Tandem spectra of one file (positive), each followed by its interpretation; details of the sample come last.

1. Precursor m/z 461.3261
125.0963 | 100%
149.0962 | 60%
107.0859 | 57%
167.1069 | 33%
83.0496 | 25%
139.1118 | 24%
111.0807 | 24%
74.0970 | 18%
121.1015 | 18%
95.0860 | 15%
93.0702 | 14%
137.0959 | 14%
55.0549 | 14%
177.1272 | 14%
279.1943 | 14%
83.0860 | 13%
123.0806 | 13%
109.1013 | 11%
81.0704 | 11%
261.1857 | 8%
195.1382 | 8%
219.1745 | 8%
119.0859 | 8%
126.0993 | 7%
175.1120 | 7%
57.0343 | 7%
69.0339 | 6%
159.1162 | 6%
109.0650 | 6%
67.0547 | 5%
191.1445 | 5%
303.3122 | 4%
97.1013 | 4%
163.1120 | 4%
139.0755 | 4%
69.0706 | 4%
Tentative composition C28H45O5+. RT 601 s.
Peak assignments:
55.0549 C4H7+
57.0343 C3H5O+
67.0547 C5H7+
69.0339 C4H5O+
81.0704 C6H9+
83.0496 C5H7O+
83.0860 C6H11+
93.0702 C7H9+
95.0860 C7H11+
97.1013 C7H13+
107.0859 C8H11+
109.0650 C7H9O+
109.1013 C8H13+
111.0807 C7H11O+
119.0859 C9H11+
121.1015 C9H13+
123.0806 C8H11O+
125.0963 C8H13O+
137.0959 C9H13O+
139.0755 C8H11O2+
139.1118 C9H15O+
149.0962 C10H13O+
159.1162 C12H15+
163.1120 C11H15O+
167.1069 C10H15O2+
175.1120 C12H15O+
177.1272 C12H17O+
195.1382 C12H19O2+
219.1745 C15H23O+
261.1857 C17H25O2+

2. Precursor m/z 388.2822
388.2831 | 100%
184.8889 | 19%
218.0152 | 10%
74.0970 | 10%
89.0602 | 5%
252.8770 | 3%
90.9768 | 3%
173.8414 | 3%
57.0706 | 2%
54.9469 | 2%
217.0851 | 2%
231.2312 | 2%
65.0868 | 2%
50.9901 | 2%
Low-mass fragments fit 89.0602 C4H9O2+, 74.0970 C4H12N+. Often a marker: 89.0602 (polyethylene glycol unit); isomers are possible. RT 601 s.

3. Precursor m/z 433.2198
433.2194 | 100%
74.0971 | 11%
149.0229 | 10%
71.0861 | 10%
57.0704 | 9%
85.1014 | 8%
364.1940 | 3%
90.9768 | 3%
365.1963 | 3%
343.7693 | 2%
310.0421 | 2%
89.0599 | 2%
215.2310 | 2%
Tentative composition C22H34NaO7+. A better scan would help confirm this. RT 602 s.
Peak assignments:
57.0704 C4H9+
71.0861 C5H11+
85.1014 C6H13+
89.0599 C4H9O2+
149.0229 C8H5O3+
365.1963 C20H29O6+ (loss of C2H5NaO)
433.2194 C22H34NaO7+ precursor

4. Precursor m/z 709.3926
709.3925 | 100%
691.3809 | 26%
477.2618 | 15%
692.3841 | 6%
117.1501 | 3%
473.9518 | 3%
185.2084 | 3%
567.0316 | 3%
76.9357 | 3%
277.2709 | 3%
Tentative composition C39H58NaO10+. A better scan would help confirm this. RT 602 s.
Peak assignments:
477.2618 C28H38NaO5+
691.3809 C39H56NaO9+ (loss of H2O)
709.3925 C39H58NaO10+ precursor

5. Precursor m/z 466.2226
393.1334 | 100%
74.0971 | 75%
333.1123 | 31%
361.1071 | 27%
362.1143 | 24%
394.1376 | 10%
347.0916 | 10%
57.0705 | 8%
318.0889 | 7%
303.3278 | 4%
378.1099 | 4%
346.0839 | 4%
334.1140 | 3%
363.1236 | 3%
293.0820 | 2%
Ion C27H32NO6+, likely [M+H]+ of C27H31NO6; structure open. RT 605 s.
Peak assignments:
57.0705 C4H9+
74.0971 C4H12N+
333.1123 C21H17O4+
393.1334 C23H21O6+ (loss of C4H11N)

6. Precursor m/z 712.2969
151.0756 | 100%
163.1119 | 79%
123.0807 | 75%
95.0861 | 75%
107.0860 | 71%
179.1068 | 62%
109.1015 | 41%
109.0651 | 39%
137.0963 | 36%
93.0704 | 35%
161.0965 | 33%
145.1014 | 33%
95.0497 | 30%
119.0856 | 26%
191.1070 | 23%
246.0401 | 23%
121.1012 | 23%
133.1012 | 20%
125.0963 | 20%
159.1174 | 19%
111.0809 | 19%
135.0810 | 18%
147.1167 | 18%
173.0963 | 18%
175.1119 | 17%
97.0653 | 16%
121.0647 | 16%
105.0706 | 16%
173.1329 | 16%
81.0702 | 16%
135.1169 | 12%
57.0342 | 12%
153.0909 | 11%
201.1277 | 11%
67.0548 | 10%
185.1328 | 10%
Tentative composition C37H46NO13+. RT 606 s.
Ranked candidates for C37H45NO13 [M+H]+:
3-hydroxyrifamycin S, COC1C=COC2(C)Oc3c(C)c(O)c4c(c3C2=O)C(=O)C(=O)C(=C4O)NC(=O)C(C)=CC=CC(C)C(O)C(C)C(O)C(C)C(OC(C)=O)C1C 0.10
something else 0.90
Peak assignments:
57.0342 C3H5O+
67.0548 C5H7+
81.0702 C6H9+
93.0704 C7H9+
95.0497 C6H7O+
95.0861 C7H11+
97.0653 C6H9O+
105.0706 C8H9+
107.0860 C8H11+
109.0651 C7H9O+
109.1015 C8H13+
111.0809 C7H11O+
119.0856 C9H11+
121.0647 C8H9O+
121.1012 C9H13+
123.0807 C8H11O+
125.0963 C8H13O+
133.1012 C10H13+
135.0810 C9H11O+
135.1169 C10H15+
137.0963 C9H13O+
145.1014 C11H13+
147.1167 C11H15+
151.0756 C9H11O2+
153.0909 C9H13O2+
159.1174 C12H15+
161.0965 C11H13O+
163.1119 C11H15O+
173.0963 C12H13O+
173.1329 C13H17+
175.1119 C12H15O+
179.1068 C11H15O2+
185.1328 C14H17+
191.1070 C12H15O2+
201.1277 C14H17O+
246.0401 C12H8NO5+

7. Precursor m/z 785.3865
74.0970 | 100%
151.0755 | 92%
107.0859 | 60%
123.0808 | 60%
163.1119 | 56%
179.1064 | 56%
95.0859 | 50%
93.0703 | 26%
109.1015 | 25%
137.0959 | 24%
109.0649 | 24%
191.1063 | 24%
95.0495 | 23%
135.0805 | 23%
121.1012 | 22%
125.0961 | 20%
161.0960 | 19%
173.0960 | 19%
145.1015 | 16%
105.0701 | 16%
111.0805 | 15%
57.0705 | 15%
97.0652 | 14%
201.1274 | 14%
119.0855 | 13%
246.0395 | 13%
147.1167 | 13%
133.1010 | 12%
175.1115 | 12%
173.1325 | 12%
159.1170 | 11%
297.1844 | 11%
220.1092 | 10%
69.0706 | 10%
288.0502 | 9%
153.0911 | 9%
Tentatively COC1C=COC2(C)Oc3c(C)c(O)c4c(O)c(c(CN(C)CCO)c(O)c4c3C2=O)NC(=O)C(C)=CC=CC(C)C(O)C(C)C(O)C(C)C(OC(C)=O)C1C or a related isomer (C41H56N2O13, [M+H]+). RT 607 s.
Peak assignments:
57.0705 C4H9+
69.0706 C5H9+
74.0970 C4H12N+
93.0703 C7H9+
95.0495 C6H7O+
95.0859 C7H11+
97.0652 C6H9O+
105.0701 C8H9+
107.0859 C8H11+
109.0649 C7H9O+
109.1015 C8H13+
111.0805 C7H11O+
119.0855 C9H11+
121.1012 C9H13+
123.0808 C8H11O+
125.0961 C8H13O+
133.1010 C10H13+
135.0805 C9H11O+
137.0959 C9H13O+
145.1015 C11H13+
147.1167 C11H15+
151.0755 C9H11O2+
153.0911 C9H13O2+
159.1170 C12H15+
161.0960 C11H13O+
163.1119 C11H15O+
173.0960 C12H13O+
173.1325 C13H17+
175.1115 C12H15O+
179.1064 C11H15O2+
191.1063 C12H15O2+
201.1274 C14H17O+
220.1092 C13H16O3+•
246.0395 C12H8NO5+
288.0502 C14H10NO6+
297.1844 C20H25O2+

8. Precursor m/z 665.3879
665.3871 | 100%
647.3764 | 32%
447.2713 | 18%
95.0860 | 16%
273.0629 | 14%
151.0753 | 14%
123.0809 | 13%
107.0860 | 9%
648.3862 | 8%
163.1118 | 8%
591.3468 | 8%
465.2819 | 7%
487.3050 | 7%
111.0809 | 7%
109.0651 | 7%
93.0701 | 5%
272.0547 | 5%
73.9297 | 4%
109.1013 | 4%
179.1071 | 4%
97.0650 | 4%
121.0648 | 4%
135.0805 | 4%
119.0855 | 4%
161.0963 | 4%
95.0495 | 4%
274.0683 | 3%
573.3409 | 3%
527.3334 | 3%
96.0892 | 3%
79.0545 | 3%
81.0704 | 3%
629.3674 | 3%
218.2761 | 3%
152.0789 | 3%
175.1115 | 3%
Tentatively 3-O-Demethylmonensin B, CC1CC(C)C(O)(CO)OC1C1CC(C)C(C2(C)CCC(C3(C)CCC4(CC(O)C(C)C(C(C)C(O)C(C)C(=O)O)O4)O3)O2)O1 or a related isomer (C34H58O11, [M+Na]+). A better scan would help confirm this. RT 607 s.
Ranked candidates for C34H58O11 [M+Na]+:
3-O-Demethylmonensin B, CC1CC(C)C(O)(CO)OC1C1CC(C)C(C2(C)CCC(C3(C)CCC4(CC(O)C(C)C(C(C)C(O)C(C)C(=O)O)O4)O3)O2)O1 0.25
something else 0.75
Peak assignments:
79.0545 C6H7+
81.0704 C6H9+
93.0701 C7H9+
95.0495 C6H7O+
95.0860 C7H11+
97.0650 C6H9O+
107.0860 C8H11+
109.0651 C7H9O+
109.1013 C8H13+
111.0809 C7H11O+
119.0855 C9H11+
121.0648 C8H9O+
123.0809 C8H11O+
135.0805 C9H11O+
151.0753 C9H11O2+
161.0963 C11H13O+
163.1118 C11H15O+
175.1115 C12H15O+
179.1071 C11H15O2+
447.2713 C24H40NaO6+
465.2819 C24H42NaO7+
487.3050 C27H44NaO6+
573.3409 C31H50NaO8+ (loss of C3H8O3)
647.3764 C34H56NaO10+ (loss of H2O)
648.3862 C34H57NaO10+•
665.3871 C34H58NaO11+ precursor

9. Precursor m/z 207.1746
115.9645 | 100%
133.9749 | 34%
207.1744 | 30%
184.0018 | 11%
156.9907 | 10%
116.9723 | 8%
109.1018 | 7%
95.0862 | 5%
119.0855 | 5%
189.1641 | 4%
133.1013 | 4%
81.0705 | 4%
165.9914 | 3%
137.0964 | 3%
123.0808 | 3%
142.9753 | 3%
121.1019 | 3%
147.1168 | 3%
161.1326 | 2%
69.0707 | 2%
Ion C14H23O+, likely [M+H]+ of C14H22O; structure open. Some main peaks are unassigned, so the spectrum may be mixed. RT 608 s.

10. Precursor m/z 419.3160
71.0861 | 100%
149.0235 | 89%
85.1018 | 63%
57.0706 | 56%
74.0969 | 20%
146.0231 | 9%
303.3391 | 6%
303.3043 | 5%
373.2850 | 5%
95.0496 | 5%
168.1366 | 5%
Ion C26H43O4+, likely [M+H]+ of C26H42O4; structure open. Likely class: Benzene and substituted derivatives. RT 610 s.
Ranked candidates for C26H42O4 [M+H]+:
Diisononyl phthalate, CC(C)CCCCCCOC(=O)c1ccccc1C(=O)OCCCCCCC(C)C 0.30
Bis(3,5,5-trimethylhexyl) phthalate, CC(CCOC(=O)c1ccccc1C(=O)OCCC(C)CC(C)(C)C)CC(C)(C)C 0.05
bis(2,4-dimethylheptyl) benzene-1,2-dicarboxylate, CCCC(C)CC(C)COC(=O)c1ccccc1C(=O)OCC(C)CC(C)CCC 0.03
something else 0.62
Peak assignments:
57.0706 C4H9+
71.0861 C5H11+
85.1018 C6H13+
95.0496 C6H7O+
149.0235 C8H5O3+
303.3043 C22H39+

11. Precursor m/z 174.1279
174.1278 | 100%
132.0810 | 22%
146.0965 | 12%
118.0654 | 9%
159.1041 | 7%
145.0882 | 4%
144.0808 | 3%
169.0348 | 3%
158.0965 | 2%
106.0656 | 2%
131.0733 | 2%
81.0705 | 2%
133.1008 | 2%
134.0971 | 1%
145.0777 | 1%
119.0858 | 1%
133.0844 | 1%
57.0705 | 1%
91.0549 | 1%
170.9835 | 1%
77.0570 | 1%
[M+H]+ of C12H15N; probably 2,2,4-Trimethyl-1,2-dihydroquinoline, CC1=CC(C)(C)Nc2ccccc21 or a near isomer. Likely class: Quinolines and derivatives. RT 611 s.
Ranked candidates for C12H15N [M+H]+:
2,2,4-Trimethyl-1,2-dihydroquinoline, CC1=CC(C)(C)Nc2ccccc21 0.46
something else 0.54
Peak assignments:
57.0705 C4H9+
81.0705 C6H9+ (loss of C6H7N)
91.0549 C7H7+ (loss of C5H9N)
106.0656 C7H8N+ (loss of C5H8)
118.0654 C8H8N+ (loss of C4H8)
119.0858 C9H11+ (loss of C3H5N)
132.0810 C9H10N+ (loss of C3H6)
133.1008 C10H13+ (loss of C2H3N)
134.0971 C9H12N+ (loss of C3H4)
144.0808 C10H10N+ (loss of C2H6)
145.0882 C10H11N+•
146.0965 C10H12N+ (loss of C2H4)
158.0965 C11H12N+ (loss of CH4)
159.1041 C11H13N+•
174.1278 C12H16N+ precursor

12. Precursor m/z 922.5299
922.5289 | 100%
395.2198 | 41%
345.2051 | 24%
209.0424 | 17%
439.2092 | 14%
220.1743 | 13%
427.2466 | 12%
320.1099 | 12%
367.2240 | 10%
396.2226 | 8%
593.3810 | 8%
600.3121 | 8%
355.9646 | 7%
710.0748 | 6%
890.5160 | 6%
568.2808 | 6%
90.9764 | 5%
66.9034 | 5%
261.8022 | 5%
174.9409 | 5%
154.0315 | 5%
Tentatively COC1CC(CC(C)C2CC(=O)C(C)C=C(C)C(O)C(OC)C(=O)C(C)CC(C)C=CC=CC=C(C)C(O)CC3CCC(C)C(O)(O3)C(=O)C(=O)N3CCCCC3C(=O)O2)CCC1O or a related isomer (C50H77NO13, [M+Na]+). RT 613 s.
Ranked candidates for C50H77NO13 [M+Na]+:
COC1CC2CCC(C)C(O)(O2)C(=O)C(=O)N2CCCCC2C(=O)OC(C(C)CC2CCC(O)C(OC)C2)CC(=O)C(C)C=C(C)C(O)C(O)C(=O)C(C)CC(C)C=CC=CC=C1C 0.18
COC1CC(CC(C)C2CC(=O)C(C)C=C(C)C(O)C(OC)C(=O)C(C)CC(C)C=CC=CC=C(C)C(O)CC3CCC(C)C(O)(O3)C(=O)C(=O)N3CCCCC3C(=O)O2)CCC1O 0.12
COC1CC2CCC(C)C(O)(O2)C(=O)C(=O)N2CCCCC2C(=O)OC(C(C)CC2CCC(O)C(O)C2)CC(=O)C(C)=CC(C)C(O)C(OC)C(=O)C(C)CC(C)C=CC=CC=C1C 0.06
COC1CC2CCC(C)C(O)(O2)C(=O)C(=O)N2CCCCC2C(=O)OC(C(C)CC2CCC(O)C(OC)C2)CC(=O)C=CC(C)C(O)C(OC)C(=O)C(C)CC(C)C=CC=CC=C1C 0.04
COC1CC2CCC(C)C(O)(O2)C(=O)C(=O)N2CCCCC2C(=O)OC(C(C)CC2CCC(O)C(OC)C2)CC(=O)C(C)=CC(C)C(O)C(OC)C(=O)CCC(C)C=CC=CC=C1C 0.04
something else 0.56
Peak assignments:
209.0424 C8H10NaO5+
320.1099 C13H20O9+•
345.2051 C19H30NaO4+
367.2240 C22H32NaO3+
395.2198 C23H32NaO4+
427.2466 C24H36NaO5+
439.2092 C24H32NaO6+
593.3810 C35H54NaO6+
600.3121 C28H49NaO12+•
922.5289 C50H77NNaO13+ precursor

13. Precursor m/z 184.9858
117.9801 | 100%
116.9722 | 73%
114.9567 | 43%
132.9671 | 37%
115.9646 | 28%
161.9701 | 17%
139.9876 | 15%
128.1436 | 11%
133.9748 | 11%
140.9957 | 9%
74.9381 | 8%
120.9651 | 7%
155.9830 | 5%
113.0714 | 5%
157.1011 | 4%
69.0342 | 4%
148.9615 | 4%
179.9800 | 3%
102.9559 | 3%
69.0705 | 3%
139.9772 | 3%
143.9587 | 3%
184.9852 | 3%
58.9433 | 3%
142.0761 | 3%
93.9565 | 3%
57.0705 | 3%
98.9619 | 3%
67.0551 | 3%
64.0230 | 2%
Reads as inorganic or metal-containing ion. RT 615 s.

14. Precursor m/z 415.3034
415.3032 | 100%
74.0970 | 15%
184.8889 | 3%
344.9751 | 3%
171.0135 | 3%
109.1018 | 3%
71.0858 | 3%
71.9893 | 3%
Low-mass fragments fit 109.1018 C8H13+, 74.0970 C4H12N+, 71.0858 C5H11+. RT 616 s.

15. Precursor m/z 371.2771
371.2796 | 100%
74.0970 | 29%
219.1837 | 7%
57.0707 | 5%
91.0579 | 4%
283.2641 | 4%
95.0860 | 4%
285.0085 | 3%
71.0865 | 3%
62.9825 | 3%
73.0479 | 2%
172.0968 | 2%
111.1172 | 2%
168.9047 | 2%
Low-mass fragments fit 111.1172 C8H15+, 95.0860 C7H11+, 74.0970 C4H12N+. RT 616 s.

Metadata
Acquired on: Q Exactive HF
Preparation in this study: Commercial natural product pool at 5 ug/mL; Q Exactive HF LC-MS/MS in DDA mode with varied acquisition parameters.
Run details: material: commercial natural products pool; method: DDA, isolation window setting 2; dose: 5 ug/mL
Project: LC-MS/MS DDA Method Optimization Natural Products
